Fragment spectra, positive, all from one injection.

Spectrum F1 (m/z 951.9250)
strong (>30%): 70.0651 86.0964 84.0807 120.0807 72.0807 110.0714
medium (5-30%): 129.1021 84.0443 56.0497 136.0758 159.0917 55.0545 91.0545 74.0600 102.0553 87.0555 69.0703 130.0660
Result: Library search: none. No formula scored well. Low-mass fragments fit 159.0917 C10H11N2+, 136.0758 C8H10NO+, 129.1021 C6H13N2O+, 120.0807 C8H10N+, 110.0714 C5H8N3+, 102.0553 C4H8NO2+, 91.0545 C7H7+, 87.0555 C3H7N2O+, 86.0964 C5H12N+, 84.0807 C5H10N+, 84.0443 C4H6NO+, 74.0600 C3H8NO+, 72.0807 C4H10N+, 70.0651 C4H8N+, 69.0703 C5H9+, 56.0497 C3H6N+, 55.0545 C4H7+. Commonly read as 136.0758 (tyrosine immonium), 120.0807 (phenylalanine immonium), 110.0714 (histidine immonium), though other structures fit. RT = 306 s

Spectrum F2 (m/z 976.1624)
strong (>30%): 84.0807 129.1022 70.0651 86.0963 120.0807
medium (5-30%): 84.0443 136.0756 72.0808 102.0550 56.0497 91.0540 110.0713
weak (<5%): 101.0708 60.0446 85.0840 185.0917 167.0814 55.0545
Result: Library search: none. No formula scored well. Low-mass fragments fit 136.0756 C8H10NO+, 129.1022 C6H13N2O+, 120.0807 C8H10N+, 110.0713 C5H8N3+, 102.0550 C4H8NO2+, 91.0540 C7H7+, 86.0963 C5H12N+, 84.0807 C5H10N+, 84.0443 C4H6NO+, 72.0808 C4H10N+, 70.0651 C4H8N+, 56.0497 C3H6N+. Commonly read as 120.0807 (phenylalanine immonium), 86.0963 (leucine or isoleucine immonium), 84.0807 (lysine or pipecolate immonium), though other structures fit. RT = 307 s

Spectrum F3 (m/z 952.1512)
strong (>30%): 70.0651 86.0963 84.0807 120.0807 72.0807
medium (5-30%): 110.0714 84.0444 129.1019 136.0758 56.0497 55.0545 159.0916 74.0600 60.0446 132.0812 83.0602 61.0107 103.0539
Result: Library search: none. No formula scored well. Low-mass fragments fit 159.0916 C10H11N2+, 136.0758 C8H10NO+, 132.0812 C9H10N+, 129.1019 C6H13N2O+, 120.0807 C8H10N+, 110.0714 C5H8N3+, 103.0539 C8H7+, 86.0963 C5H12N+, 84.0807 C5H10N+, 84.0444 C4H6NO+, 83.0602 C4H7N2+, 74.0600 C3H8NO+, 72.0807 C4H10N+, 70.0651 C4H8N+, 60.0446 C2H6NO+, 56.0497 C3H6N+, 55.0545 C4H7+. Commonly read as 136.0758 (tyrosine immonium), 120.0807 (phenylalanine immonium), 110.0714 (histidine immonium), though other structures fit. RT = 307 s

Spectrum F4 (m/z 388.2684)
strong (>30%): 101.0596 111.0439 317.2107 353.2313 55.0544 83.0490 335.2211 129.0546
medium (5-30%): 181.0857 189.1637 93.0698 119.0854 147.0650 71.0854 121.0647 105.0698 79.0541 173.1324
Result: Tentatively 6-keto-PGF1a, CCCCCC(O)C=CC1C(O)CC(O)C1CC(=O)CCCCC(=O)O (C20H34O6, [M+NH4]+). RT = 307 s.
Peak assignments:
55.0544: C4H7+
71.0854: C5H11+
79.0541: C6H7+
83.0490: C5H7O+
93.0698: C7H9+
101.0596: C5H9O2+
105.0698: C8H9+
111.0439: C6H7O2+
119.0854: C9H11+
121.0647: C8H9O+
129.0546: C6H9O3+
147.0650: C6H11O4+
173.1324: C13H17+
181.0857: C10H13O3+
189.1637: C14H21+
317.2107: C20H29O3+
335.2211: C20H31O4+
353.2313: C20H33O5+
Structure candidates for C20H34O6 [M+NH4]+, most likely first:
6-keto-PGF1a, CCCCCC(O)C=CC1C(O)CC(O)C1CC(=O)CCCCC(=O)O: 0.61
CCCCCC(O)C=CC1C(O)CC2OC(C(O)CCCC(=O)O)CC21: 0.05
CCCCCC=CCC(O)C=CC(O)C1CC(O)C(CCCC(=O)O)O1: 0.04
other: 0.30

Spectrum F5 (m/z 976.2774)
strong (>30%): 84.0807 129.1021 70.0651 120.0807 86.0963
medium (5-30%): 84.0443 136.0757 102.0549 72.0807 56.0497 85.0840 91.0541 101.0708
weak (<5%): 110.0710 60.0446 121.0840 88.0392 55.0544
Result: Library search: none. No formula scored well. Low-mass fragments fit 136.0757 C8H10NO+, 129.1021 C6H13N2O+, 120.0807 C8H10N+, 102.0549 C4H8NO2+, 101.0708 C4H9N2O+, 91.0541 C7H7+, 86.0963 C5H12N+, 84.0807 C5H10N+, 84.0443 C4H6NO+, 72.0807 C4H10N+, 70.0651 C4H8N+, 56.0497 C3H6N+. Commonly read as 120.0807 (phenylalanine immonium), 86.0963 (leucine or isoleucine immonium), 84.0807 (lysine or pipecolate immonium), though other structures fit. RT = 307 s

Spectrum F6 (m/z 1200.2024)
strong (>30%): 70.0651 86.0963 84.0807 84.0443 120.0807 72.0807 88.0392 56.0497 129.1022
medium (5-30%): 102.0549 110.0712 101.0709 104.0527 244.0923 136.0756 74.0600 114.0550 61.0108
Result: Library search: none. No formula scored well. Low-mass fragments fit 136.0756 C8H10NO+, 129.1022 C6H13N2O+, 120.0807 C8H10N+, 114.0550 C5H8NO2+, 110.0712 C5H8N3+, 102.0549 C4H8NO2+, 101.0709 C4H9N2O+, 88.0392 C3H6NO2+, 86.0963 C5H12N+, 84.0807 C5H10N+, 84.0443 C4H6NO+, 74.0600 C3H8NO+, 72.0807 C4H10N+, 70.0651 C4H8N+, 56.0497 C3H6N+. Commonly read as 120.0807 (phenylalanine immonium), 110.0712 (histidine immonium), 86.0963 (leucine or isoleucine immonium), though other structures fit. RT = 308 s

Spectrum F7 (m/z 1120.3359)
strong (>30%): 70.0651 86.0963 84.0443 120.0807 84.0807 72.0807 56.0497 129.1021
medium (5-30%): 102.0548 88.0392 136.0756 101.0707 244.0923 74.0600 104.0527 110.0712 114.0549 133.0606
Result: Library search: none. No formula scored well. Low-mass fragments fit 136.0756 C8H10NO+, 129.1021 C6H13N2O+, 120.0807 C8H10N+, 114.0549 C5H8NO2+, 110.0712 C5H8N3+, 102.0548 C4H8NO2+, 101.0707 C4H9N2O+, 88.0392 C3H6NO2+, 86.0963 C5H12N+, 84.0807 C5H10N+, 84.0443 C4H6NO+, 74.0600 C3H8NO+, 72.0807 C4H10N+, 70.0651 C4H8N+, 56.0497 C3H6N+. Commonly read as 136.0756 (tyrosine immonium), 120.0807 (phenylalanine immonium), 86.0963 (leucine or isoleucine immonium), though other structures fit. RT = 309 s

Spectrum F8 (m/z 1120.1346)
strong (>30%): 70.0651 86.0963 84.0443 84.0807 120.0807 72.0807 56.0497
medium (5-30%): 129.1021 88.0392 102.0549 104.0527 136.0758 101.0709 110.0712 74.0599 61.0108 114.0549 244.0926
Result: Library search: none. No formula scored well. Low-mass fragments fit 136.0758 C8H10NO+, 129.1021 C6H13N2O+, 120.0807 C8H10N+, 114.0549 C5H8NO2+, 110.0712 C5H8N3+, 102.0549 C4H8NO2+, 101.0709 C4H9N2O+, 88.0392 C3H6NO2+, 86.0963 C5H12N+, 84.0807 C5H10N+, 84.0443 C4H6NO+, 74.0599 C3H8NO+, 72.0807 C4H10N+, 70.0651 C4H8N+, 56.0497 C3H6N+. Commonly read as 136.0758 (tyrosine immonium), 120.0807 (phenylalanine immonium), 86.0963 (leucine or isoleucine immonium), though other structures fit. RT = 309 s

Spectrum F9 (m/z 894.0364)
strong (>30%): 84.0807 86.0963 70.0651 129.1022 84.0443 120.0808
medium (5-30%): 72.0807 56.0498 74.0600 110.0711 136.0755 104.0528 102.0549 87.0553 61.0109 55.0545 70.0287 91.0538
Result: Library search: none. No formula scored well. Low-mass fragments fit 136.0755 C8H10NO+, 129.1022 C6H13N2O+, 120.0808 C8H10N+, 110.0711 C5H8N3+, 102.0549 C4H8NO2+, 91.0538 C7H7+, 87.0553 C3H7N2O+, 86.0963 C5H12N+, 84.0807 C5H10N+, 84.0443 C4H6NO+, 74.0600 C3H8NO+, 72.0807 C4H10N+, 70.0651 C4H8N+, 70.0287 C3H4NO+, 56.0498 C3H6N+, 55.0545 C4H7+. Commonly read as 120.0808 (phenylalanine immonium), 110.0711 (histidine immonium), 86.0963 (leucine or isoleucine immonium), though other structures fit. RT = 309 s

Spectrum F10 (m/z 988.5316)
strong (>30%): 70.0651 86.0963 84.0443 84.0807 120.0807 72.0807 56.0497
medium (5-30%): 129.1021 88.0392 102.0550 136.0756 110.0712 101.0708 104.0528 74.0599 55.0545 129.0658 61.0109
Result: Best ion formula, uncertain: C47H74N9O14+. Another ion of the same compound would help confirm this. RT = 309 s.
Peak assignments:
55.0545: C4H7+
56.0497: C3H6N+
70.0651: C4H8N+
72.0807: C4H10N+
74.0599: C3H8NO+
84.0443: C4H6NO+
84.0807: C5H10N+
86.0963: C5H12N+
88.0392: C3H6NO2+
101.0708: C4H9N2O+
102.0550: C4H8NO2+
110.0712: C5H8N3+
120.0807: C8H10N+
129.0658: C5H9N2O2+
129.1021: C6H13N2O+
136.0756: C8H10NO+

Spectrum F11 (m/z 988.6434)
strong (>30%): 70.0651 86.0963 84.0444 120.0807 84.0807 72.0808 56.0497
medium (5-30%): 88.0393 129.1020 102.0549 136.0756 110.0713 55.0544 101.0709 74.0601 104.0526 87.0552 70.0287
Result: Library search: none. No formula scored well. Low-mass fragments fit 136.0756 C8H10NO+, 129.1020 C6H13N2O+, 120.0807 C8H10N+, 110.0713 C5H8N3+, 102.0549 C4H8NO2+, 101.0709 C4H9N2O+, 88.0393 C3H6NO2+, 87.0552 C3H7N2O+, 86.0963 C5H12N+, 84.0807 C5H10N+, 84.0444 C4H6NO+, 74.0601 C3H8NO+, 72.0808 C4H10N+, 70.0651 C4H8N+, 70.0287 C3H4NO+, 56.0497 C3H6N+, 55.0544 C4H7+. Commonly read as 136.0756 (tyrosine immonium), 120.0807 (phenylalanine immonium), 110.0713 (histidine immonium), though other structures fit. RT = 310 s

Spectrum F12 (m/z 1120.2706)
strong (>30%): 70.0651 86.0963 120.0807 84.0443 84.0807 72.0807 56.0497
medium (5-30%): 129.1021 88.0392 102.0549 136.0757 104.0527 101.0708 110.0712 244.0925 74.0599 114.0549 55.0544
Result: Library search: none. No formula scored well. Low-mass fragments fit 136.0757 C8H10NO+, 129.1021 C6H13N2O+, 120.0807 C8H10N+, 114.0549 C5H8NO2+, 110.0712 C5H8N3+, 102.0549 C4H8NO2+, 101.0708 C4H9N2O+, 88.0392 C3H6NO2+, 86.0963 C5H12N+, 84.0807 C5H10N+, 84.0443 C4H6NO+, 74.0599 C3H8NO+, 72.0807 C4H10N+, 70.0651 C4H8N+, 56.0497 C3H6N+, 55.0544 C4H7+. Commonly read as 136.0757 (tyrosine immonium), 120.0807 (phenylalanine immonium), 86.0963 (leucine or isoleucine immonium), though other structures fit. RT = 310 s

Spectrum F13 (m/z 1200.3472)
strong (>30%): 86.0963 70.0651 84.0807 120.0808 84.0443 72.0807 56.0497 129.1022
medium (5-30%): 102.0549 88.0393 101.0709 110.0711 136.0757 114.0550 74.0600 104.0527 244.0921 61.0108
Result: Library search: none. No formula scored well. Low-mass fragments fit 136.0757 C8H10NO+, 129.1022 C6H13N2O+, 120.0808 C8H10N+, 114.0550 C5H8NO2+, 110.0711 C5H8N3+, 102.0549 C4H8NO2+, 101.0709 C4H9N2O+, 88.0393 C3H6NO2+, 86.0963 C5H12N+, 84.0807 C5H10N+, 84.0443 C4H6NO+, 74.0600 C3H8NO+, 72.0807 C4H10N+, 70.0651 C4H8N+, 56.0497 C3H6N+. Commonly read as 136.0757 (tyrosine immonium), 120.0808 (phenylalanine immonium), 110.0711 (histidine immonium), though other structures fit. RT = 310 s

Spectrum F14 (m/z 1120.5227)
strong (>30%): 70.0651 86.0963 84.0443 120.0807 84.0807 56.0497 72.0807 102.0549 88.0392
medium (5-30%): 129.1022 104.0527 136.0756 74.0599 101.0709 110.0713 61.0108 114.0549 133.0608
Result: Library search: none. No formula scored well. Low-mass fragments fit 136.0756 C8H10NO+, 129.1022 C6H13N2O+, 120.0807 C8H10N+, 114.0549 C5H8NO2+, 110.0713 C5H8N3+, 102.0549 C4H8NO2+, 101.0709 C4H9N2O+, 88.0392 C3H6NO2+, 86.0963 C5H12N+, 84.0807 C5H10N+, 84.0443 C4H6NO+, 74.0599 C3H8NO+, 72.0807 C4H10N+, 70.0651 C4H8N+, 56.0497 C3H6N+. Commonly read as 136.0756 (tyrosine immonium), 120.0807 (phenylalanine immonium), 86.0963 (leucine or isoleucine immonium), though other structures fit. RT = 310 s

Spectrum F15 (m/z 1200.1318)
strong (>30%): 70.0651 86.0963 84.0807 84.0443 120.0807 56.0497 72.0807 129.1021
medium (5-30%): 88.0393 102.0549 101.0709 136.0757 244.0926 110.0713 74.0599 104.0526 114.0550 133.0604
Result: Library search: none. No formula scored well. Low-mass fragments fit 136.0757 C8H10NO+, 129.1021 C6H13N2O+, 120.0807 C8H10N+, 114.0550 C5H8NO2+, 110.0713 C5H8N3+, 102.0549 C4H8NO2+, 101.0709 C4H9N2O+, 88.0393 C3H6NO2+, 86.0963 C5H12N+, 84.0807 C5H10N+, 84.0443 C4H6NO+, 74.0599 C3H8NO+, 72.0807 C4H10N+, 70.0651 C4H8N+, 56.0497 C3H6N+. Commonly read as 136.0757 (tyrosine immonium), 120.0807 (phenylalanine immonium), 86.0963 (leucine or isoleucine immonium), though other structures fit. RT = 311 s

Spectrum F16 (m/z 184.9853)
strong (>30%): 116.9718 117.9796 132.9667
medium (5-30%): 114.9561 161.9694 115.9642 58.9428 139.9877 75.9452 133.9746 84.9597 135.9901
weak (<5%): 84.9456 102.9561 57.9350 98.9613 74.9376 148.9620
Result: Reads as inorganic or metal-containing ion. RT = 311 s

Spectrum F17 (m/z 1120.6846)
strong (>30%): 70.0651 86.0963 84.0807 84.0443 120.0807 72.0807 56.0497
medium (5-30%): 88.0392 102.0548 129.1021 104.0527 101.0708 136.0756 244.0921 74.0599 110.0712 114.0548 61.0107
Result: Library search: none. No formula scored well. Low-mass fragments fit 136.0756 C8H10NO+, 129.1021 C6H13N2O+, 120.0807 C8H10N+, 114.0548 C5H8NO2+, 110.0712 C5H8N3+, 102.0548 C4H8NO2+, 101.0708 C4H9N2O+, 88.0392 C3H6NO2+, 86.0963 C5H12N+, 84.0807 C5H10N+, 84.0443 C4H6NO+, 74.0599 C3H8NO+, 72.0807 C4H10N+, 70.0651 C4H8N+, 56.0497 C3H6N+. Commonly read as 136.0756 (tyrosine immonium), 120.0807 (phenylalanine immonium), 86.0963 (leucine or isoleucine immonium), though other structures fit. RT = 312 s

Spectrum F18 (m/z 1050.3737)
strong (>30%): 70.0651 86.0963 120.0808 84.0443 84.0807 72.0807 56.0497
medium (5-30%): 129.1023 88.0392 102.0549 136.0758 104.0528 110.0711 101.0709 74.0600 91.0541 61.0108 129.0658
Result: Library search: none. No formula scored well. Low-mass fragments fit 136.0758 C8H10NO+, 129.1023 C6H13N2O+, 129.0658 C5H9N2O2+, 120.0808 C8H10N+, 110.0711 C5H8N3+, 102.0549 C4H8NO2+, 101.0709 C4H9N2O+, 91.0541 C7H7+, 88.0392 C3H6NO2+, 86.0963 C5H12N+, 84.0807 C5H10N+, 84.0443 C4H6NO+, 74.0600 C3H8NO+, 72.0807 C4H10N+, 70.0651 C4H8N+, 56.0497 C3H6N+. Commonly read as 136.0758 (tyrosine immonium), 120.0808 (phenylalanine immonium), 110.0711 (histidine immonium), though other structures fit. RT = 312 s

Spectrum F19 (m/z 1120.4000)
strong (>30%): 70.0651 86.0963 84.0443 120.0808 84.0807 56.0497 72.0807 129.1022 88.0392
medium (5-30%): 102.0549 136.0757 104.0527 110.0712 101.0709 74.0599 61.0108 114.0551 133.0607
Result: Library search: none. No formula scored well. Low-mass fragments fit 136.0757 C8H10NO+, 129.1022 C6H13N2O+, 120.0808 C8H10N+, 114.0551 C5H8NO2+, 110.0712 C5H8N3+, 102.0549 C4H8NO2+, 101.0709 C4H9N2O+, 88.0392 C3H6NO2+, 86.0963 C5H12N+, 84.0807 C5H10N+, 84.0443 C4H6NO+, 74.0599 C3H8NO+, 72.0807 C4H10N+, 70.0651 C4H8N+, 56.0497 C3H6N+. Commonly read as 136.0757 (tyrosine immonium), 120.0808 (phenylalanine immonium), 110.0712 (histidine immonium), though other structures fit. RT = 312 s

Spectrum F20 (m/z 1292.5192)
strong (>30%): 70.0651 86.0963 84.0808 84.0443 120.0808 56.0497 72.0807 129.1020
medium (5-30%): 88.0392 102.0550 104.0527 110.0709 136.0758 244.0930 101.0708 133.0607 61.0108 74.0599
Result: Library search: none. No formula scored well. Low-mass fragments fit 136.0758 C8H10NO+, 129.1020 C6H13N2O+, 120.0808 C8H10N+, 110.0709 C5H8N3+, 102.0550 C4H8NO2+, 101.0708 C4H9N2O+, 88.0392 C3H6NO2+, 86.0963 C5H12N+, 84.0808 C5H10N+, 84.0443 C4H6NO+, 74.0599 C3H8NO+, 72.0807 C4H10N+, 70.0651 C4H8N+, 56.0497 C3H6N+. Commonly read as 136.0758 (tyrosine immonium), 120.0808 (phenylalanine immonium), 110.0709 (histidine immonium), though other structures fit. RT = 312 s

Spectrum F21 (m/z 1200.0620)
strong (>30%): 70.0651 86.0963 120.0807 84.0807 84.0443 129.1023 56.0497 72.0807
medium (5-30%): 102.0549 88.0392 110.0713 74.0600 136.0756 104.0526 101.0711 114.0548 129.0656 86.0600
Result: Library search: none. No formula scored well. Low-mass fragments fit 136.0756 C8H10NO+, 129.1023 C6H13N2O+, 129.0656 C5H9N2O2+, 120.0807 C8H10N+, 114.0548 C5H8NO2+, 110.0713 C5H8N3+, 102.0549 C4H8NO2+, 101.0711 C4H9N2O+, 88.0392 C3H6NO2+, 86.0963 C5H12N+, 86.0600 C4H8NO+, 84.0807 C5H10N+, 84.0443 C4H6NO+, 74.0600 C3H8NO+, 72.0807 C4H10N+, 70.0651 C4H8N+, 56.0497 C3H6N+. Commonly read as 120.0807 (phenylalanine immonium), 86.0963 (leucine or isoleucine immonium), 84.0807 (lysine or pipecolate immonium), though other structures fit. RT = 312 s

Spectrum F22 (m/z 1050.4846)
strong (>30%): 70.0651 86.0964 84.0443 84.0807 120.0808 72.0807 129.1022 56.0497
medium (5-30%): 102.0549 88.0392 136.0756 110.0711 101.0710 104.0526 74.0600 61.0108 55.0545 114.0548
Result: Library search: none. No formula scored well. Low-mass fragments fit 136.0756 C8H10NO+, 129.1022 C6H13N2O+, 120.0808 C8H10N+, 114.0548 C5H8NO2+, 110.0711 C5H8N3+, 102.0549 C4H8NO2+, 101.0710 C4H9N2O+, 88.0392 C3H6NO2+, 86.0964 C5H12N+, 84.0807 C5H10N+, 84.0443 C4H6NO+, 74.0600 C3H8NO+, 72.0807 C4H10N+, 70.0651 C4H8N+, 56.0497 C3H6N+, 55.0545 C4H7+. Commonly read as 136.0756 (tyrosine immonium), 120.0808 (phenylalanine immonium), 110.0711 (histidine immonium), though other structures fit. RT = 313 s

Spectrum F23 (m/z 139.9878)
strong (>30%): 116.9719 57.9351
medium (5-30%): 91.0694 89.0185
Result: Reads as inorganic or metal-containing ion. RT = 313 s

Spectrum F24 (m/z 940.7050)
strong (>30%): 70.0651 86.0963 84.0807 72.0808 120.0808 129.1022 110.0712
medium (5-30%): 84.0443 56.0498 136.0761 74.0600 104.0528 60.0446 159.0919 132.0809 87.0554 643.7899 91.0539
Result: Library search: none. No formula scored well. Low-mass fragments fit 159.0919 C10H11N2+, 136.0761 C8H10NO+, 132.0809 C9H10N+, 129.1022 C6H13N2O+, 120.0808 C8H10N+, 110.0712 C5H8N3+, 91.0539 C7H7+, 87.0554 C3H7N2O+, 86.0963 C5H12N+, 84.0807 C5H10N+, 84.0443 C4H6NO+, 74.0600 C3H8NO+, 72.0808 C4H10N+, 70.0651 C4H8N+, 60.0446 C2H6NO+, 56.0498 C3H6N+. Commonly read as 136.0761 (tyrosine immonium), 120.0808 (phenylalanine immonium), 110.0712 (histidine immonium), though other structures fit. RT = 313 s

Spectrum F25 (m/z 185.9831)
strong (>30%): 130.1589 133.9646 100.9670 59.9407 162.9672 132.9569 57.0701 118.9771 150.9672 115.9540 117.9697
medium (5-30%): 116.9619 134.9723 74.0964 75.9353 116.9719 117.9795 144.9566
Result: Reads as inorganic or metal-containing ion. RT = 313 s

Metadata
Organism or sample type: Mus musculus
MS platform: Q Exactive
Genotype: wild type
Extract: 70% methanol
Material: cecum
Dataset: BAAT knockout mouse metabolome
